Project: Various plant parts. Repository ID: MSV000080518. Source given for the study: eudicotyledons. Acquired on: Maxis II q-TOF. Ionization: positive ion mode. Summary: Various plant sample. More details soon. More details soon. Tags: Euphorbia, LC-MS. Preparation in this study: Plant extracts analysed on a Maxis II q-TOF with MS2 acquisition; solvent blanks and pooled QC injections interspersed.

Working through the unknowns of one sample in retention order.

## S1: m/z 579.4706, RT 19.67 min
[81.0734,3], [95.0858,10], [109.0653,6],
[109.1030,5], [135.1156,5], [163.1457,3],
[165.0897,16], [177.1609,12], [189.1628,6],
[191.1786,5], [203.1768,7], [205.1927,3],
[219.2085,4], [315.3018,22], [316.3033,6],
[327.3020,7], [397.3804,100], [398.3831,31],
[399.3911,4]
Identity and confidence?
Ion formula probably C39H63O3+. This ion alone may not settle the call.
Fragment ions: 397.3804 C29H49+; 327.3020 C24H39+; 315.3018 C23H39+; 203.1768 C15H23+; 189.1628 C14H21+; 165.0897 C10H13O2+; 109.0653 C7H9O+; 95.0858 C7H11+

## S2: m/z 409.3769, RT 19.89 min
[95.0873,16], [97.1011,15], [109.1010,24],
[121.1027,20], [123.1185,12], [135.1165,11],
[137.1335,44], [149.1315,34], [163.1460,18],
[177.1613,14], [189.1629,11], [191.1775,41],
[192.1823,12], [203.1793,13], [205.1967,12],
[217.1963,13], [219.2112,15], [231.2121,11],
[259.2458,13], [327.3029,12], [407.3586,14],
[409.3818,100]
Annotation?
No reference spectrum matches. Formula candidates: C25H49N2O2+ (score 0.24, explains 79%). By mass alone: 137.1335 C10H17+, 97.1011 C7H13+.

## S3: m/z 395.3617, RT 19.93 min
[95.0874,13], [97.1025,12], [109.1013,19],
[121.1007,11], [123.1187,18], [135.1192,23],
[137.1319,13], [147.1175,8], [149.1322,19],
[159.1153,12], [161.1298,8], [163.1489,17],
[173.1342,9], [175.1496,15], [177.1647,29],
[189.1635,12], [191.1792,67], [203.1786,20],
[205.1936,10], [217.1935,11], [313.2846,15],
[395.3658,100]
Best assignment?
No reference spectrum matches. No formula scored well. By mass alone: 97.1025 C7H13+.
